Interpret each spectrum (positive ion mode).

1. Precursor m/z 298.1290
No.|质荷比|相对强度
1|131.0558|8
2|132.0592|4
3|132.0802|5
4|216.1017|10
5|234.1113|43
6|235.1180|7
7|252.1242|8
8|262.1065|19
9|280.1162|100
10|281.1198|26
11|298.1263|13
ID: Ion formula probably C14H20NO6+. Elutes at 71 s.

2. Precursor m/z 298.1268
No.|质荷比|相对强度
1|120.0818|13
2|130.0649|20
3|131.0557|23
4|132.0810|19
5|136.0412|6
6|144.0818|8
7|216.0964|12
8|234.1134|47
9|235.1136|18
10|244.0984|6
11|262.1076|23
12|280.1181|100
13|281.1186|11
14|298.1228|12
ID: Ion formula probably C14H20NO6+. A better scan would help confirm this. Elutes at 79 s.
Structure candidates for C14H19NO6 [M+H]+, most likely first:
O=C(O)C(Cc1ccccc1)NCC(=O)C(O)C(O)CO, p=0.13
O=C(O)C(Cc1ccccc1)NCC1(O)OCC(O)C1O, p=0.03
not listed, p=0.84
Assigned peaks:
130.0649 = C9H8N+
132.0810 = C9H10N+
262.1076 = C14H16NO4+ loss of 2 H2O
280.1181 = C14H18NO5+ loss of H2O

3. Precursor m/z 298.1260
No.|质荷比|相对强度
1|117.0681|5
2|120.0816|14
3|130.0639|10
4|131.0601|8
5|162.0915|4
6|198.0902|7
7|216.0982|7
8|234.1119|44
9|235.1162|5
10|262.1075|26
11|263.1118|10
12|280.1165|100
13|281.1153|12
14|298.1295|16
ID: Ion formula probably C12H21NNaO6+. Another ion of the same compound would help confirm this. Elutes at 81 s.

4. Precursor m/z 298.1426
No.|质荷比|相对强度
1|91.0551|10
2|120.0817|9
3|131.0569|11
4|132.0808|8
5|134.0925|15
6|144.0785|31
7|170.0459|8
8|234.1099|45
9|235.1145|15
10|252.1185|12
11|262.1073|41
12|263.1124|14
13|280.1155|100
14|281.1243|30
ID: Low-mass fragments fit 132.0808 C9H10N+. Elutes at 85 s.

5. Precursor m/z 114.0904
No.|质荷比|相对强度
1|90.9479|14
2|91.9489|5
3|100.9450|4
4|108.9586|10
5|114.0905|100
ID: Likely inorganic or metal-containing ion. Elutes at 109 s.

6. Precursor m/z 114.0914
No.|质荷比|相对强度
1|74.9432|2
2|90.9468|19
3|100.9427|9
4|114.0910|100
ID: Composition C6H12NO+; not identified further. Elutes at 110 s.

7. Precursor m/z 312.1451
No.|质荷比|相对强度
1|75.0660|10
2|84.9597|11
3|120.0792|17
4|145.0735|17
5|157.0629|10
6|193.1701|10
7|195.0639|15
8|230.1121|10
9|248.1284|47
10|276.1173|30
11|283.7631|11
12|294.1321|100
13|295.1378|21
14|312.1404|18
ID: Likely formula C15H21NO6 ([M+H]+, ion C15H22NO6+). A better scan would help confirm this. Elutes at 112 s.
Structure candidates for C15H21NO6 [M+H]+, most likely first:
CC1OC(O)(CNC(Cc2ccccc2)C(=O)O)C(O)C1O (in silico), p=0.10
not listed, p=0.90
Assigned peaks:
195.0639 = C10H11O4+
248.1284 = C14H18NO3+ loss of CH2O2 + H2O
294.1321 = C15H20NO5+ loss of H2O
312.1404 = C15H22NO6+ (precursor)

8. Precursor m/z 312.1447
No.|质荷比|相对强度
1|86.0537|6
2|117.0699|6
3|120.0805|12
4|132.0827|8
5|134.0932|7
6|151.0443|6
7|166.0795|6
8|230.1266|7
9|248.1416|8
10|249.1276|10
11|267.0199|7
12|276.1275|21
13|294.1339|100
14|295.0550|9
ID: Likely formula C15H21NO6 ([M+H]+, ion C15H22NO6+). A better scan would help confirm this. Elutes at 113 s.
Structure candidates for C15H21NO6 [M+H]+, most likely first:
CC1OC(O)(CNC(Cc2ccccc2)C(=O)O)C(O)C1O (in silico), p=0.10
not listed, p=0.90
Assigned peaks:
117.0699 = C9H9+
120.0805 = C8H10N+
294.1339 = C15H20NO5+ loss of H2O

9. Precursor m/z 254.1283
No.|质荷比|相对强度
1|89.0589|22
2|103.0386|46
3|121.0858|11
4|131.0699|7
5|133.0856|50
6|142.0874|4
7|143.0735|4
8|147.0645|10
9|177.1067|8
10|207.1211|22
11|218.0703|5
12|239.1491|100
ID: Low-mass fragments fit 121.0858 C5H13O3+. Elutes at 120 s.

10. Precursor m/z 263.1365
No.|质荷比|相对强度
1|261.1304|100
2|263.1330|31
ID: Ion formula probably C12H20N2NaO3+. Another ion of the same compound would help confirm this. Elutes at 121 s.

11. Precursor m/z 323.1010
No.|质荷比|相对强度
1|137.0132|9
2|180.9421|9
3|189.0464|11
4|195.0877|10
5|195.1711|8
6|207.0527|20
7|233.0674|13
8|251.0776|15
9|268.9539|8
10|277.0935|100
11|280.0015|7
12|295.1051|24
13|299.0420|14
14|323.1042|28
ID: Ion formula probably C18H15N2O4+. A better scan would help confirm this. Elutes at 121 s.

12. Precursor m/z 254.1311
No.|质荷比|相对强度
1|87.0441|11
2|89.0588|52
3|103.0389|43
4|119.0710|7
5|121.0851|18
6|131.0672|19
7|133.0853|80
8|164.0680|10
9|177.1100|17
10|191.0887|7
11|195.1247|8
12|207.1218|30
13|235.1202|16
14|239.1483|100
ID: Unassigned. Elutes at 121 s.

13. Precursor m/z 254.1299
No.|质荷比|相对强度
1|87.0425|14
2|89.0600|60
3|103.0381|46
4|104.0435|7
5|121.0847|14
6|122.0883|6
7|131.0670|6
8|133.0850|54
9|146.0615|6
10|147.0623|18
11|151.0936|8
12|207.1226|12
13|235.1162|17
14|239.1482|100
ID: No confident match or formula. Elutes at 123 s.

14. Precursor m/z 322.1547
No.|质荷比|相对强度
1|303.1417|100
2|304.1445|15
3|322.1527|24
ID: Ion formula probably C19H20N3O2+. A better scan would help confirm this. Elutes at 126 s.

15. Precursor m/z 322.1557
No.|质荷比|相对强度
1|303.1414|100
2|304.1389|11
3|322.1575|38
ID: Ion formula probably C19H20N3O2+. A better scan would help confirm this. Elutes at 127 s.

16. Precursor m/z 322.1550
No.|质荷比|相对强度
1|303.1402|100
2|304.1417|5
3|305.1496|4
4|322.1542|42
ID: Ion formula probably C19H20N3O2+. A better scan would help confirm this. Elutes at 127 s.

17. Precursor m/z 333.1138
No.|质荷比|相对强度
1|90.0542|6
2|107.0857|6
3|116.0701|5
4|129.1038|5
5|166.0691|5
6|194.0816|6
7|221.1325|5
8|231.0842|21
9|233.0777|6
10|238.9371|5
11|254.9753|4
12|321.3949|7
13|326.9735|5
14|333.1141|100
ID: Low-mass fragments fit 116.0701 C5H10NO2+, 107.0857 C8H11+, 90.0542 C3H8NO2+. Elutes at 132 s.

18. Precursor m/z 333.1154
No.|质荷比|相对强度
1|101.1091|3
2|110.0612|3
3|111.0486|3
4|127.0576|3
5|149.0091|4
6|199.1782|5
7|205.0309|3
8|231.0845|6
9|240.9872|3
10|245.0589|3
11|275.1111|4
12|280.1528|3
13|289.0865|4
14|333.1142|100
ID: Ion formula probably C12H22NaO9+. Elutes at 133 s.

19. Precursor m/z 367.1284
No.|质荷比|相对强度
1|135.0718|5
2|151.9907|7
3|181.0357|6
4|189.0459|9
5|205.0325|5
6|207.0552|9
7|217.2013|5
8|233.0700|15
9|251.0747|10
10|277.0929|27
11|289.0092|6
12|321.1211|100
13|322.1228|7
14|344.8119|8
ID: Ion formula probably C20H19N2O5+. A better scan would help confirm this. Elutes at 134 s.

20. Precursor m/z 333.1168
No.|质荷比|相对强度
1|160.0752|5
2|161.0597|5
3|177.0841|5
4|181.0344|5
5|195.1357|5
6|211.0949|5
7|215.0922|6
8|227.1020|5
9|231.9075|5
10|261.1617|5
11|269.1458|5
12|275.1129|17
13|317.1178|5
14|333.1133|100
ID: Ion formula probably C12H22NaO9+. A better scan would help confirm this. Elutes at 135 s.

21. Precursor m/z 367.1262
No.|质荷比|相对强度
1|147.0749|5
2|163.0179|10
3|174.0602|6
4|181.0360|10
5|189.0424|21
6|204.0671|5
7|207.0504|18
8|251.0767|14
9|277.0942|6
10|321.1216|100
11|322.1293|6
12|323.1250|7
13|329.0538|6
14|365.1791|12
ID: Likely formula C18H17F3N2O3 ([M+H]+, ion C18H18F3N2O3+). A better scan would help confirm this. Elutes at 136 s.
Structure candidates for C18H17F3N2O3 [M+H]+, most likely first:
Ridogrel, O=C(O)CCCCON=C(c1cccnc1)c1cccc(C(F)(F)F)c1, p=0.25
not listed, p=0.75
Assigned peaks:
189.0424 = C10H7NO3+•
207.0504 = C8H8F3NO2+•
251.0767 = C10H12F3NO3+•
277.0942 = C15H12F3N2+ loss of C3H6O3
321.1216 = C17H16F3N2O+ loss of CH2O2

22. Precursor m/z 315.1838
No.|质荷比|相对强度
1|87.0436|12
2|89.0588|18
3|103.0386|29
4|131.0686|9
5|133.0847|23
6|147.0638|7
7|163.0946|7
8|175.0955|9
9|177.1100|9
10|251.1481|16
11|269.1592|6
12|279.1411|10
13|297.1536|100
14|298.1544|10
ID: Reads as magnesium adduct ion (MgC15H31O3S+). Elutes at 136 s.

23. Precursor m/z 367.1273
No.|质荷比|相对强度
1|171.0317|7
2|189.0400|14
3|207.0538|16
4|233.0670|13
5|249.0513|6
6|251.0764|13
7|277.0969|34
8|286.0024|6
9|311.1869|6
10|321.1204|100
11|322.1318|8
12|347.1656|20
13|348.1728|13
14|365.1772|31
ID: Ion formula probably C20H19N2O5+. A better scan would help confirm this. Elutes at 137 s.

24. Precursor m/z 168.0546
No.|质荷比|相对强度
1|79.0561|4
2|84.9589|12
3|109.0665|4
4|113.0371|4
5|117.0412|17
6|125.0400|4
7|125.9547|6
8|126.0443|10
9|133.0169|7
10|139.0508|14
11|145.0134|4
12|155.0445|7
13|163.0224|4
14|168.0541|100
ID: Precursor loses H2O + NH3 to 133.0169, C2H2O to 126.0443. Elutes at 137 s.

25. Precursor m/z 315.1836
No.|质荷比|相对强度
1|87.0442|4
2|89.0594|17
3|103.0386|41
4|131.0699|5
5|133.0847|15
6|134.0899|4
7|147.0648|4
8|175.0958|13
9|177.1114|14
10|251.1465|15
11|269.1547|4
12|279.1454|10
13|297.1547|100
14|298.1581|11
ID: Reads as magnesium adduct ion (MgC15H31O3S+). Elutes at 137 s.

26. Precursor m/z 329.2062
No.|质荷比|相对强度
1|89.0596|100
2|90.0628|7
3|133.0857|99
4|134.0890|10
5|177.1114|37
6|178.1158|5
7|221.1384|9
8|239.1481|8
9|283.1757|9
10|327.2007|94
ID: Low-mass fragments fit 133.0857 C6H13O3+, 89.0596 C4H9O2+. Elutes at 145 s.

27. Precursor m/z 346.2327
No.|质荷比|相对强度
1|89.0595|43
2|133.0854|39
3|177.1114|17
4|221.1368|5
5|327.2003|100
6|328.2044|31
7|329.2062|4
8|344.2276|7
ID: Low-mass fragments fit 133.0854 C6H13O3+, 89.0595 C4H9O2+. Elutes at 146 s.

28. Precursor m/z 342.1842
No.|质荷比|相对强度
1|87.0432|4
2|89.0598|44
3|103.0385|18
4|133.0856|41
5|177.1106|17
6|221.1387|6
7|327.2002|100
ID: Reads as magnesium adduct ion (MgC18H28N3S+). Elutes at 147 s.

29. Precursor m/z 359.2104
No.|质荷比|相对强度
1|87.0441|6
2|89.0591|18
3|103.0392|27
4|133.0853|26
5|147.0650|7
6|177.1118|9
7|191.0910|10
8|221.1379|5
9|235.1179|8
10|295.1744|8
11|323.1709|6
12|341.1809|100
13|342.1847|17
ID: Reads as magnesium adduct ion (MgC17H35O4S+). Elutes at 148 s.

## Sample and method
Sample origin: Homo sapiens
MS platform: maXis impact HD
Study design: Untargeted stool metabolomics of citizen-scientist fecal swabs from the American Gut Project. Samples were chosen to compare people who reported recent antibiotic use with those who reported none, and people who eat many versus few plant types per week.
Extract: 90% ethanol-water
Method: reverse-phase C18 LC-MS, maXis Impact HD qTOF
Material: stool (fecal swab)
Data set: American Gut Phase 1 - Metabolomics
